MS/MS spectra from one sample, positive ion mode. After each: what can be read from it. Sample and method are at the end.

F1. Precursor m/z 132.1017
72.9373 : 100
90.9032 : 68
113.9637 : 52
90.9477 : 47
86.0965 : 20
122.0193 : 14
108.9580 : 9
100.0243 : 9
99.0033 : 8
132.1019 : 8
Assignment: Neutral losses: CH2O2 to 86.0965. The ion is C6H14NO2+. A better scan would help confirm this. Much of the strong signal is not assigned to this ion. Observed at 23 s.

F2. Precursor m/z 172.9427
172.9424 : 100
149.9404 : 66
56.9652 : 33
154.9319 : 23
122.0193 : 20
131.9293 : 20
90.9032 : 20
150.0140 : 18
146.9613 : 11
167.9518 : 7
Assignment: Reads as inorganic or metal-containing ion. Observed at 24 s.

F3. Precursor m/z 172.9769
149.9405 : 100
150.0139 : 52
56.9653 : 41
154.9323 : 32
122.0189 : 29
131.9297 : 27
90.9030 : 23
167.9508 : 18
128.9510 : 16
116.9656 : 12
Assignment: Reads as inorganic or metal-containing ion. Observed at 24 s.

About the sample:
Source given for the study: environmental samples
Acquired on: Q Exactive
Preparation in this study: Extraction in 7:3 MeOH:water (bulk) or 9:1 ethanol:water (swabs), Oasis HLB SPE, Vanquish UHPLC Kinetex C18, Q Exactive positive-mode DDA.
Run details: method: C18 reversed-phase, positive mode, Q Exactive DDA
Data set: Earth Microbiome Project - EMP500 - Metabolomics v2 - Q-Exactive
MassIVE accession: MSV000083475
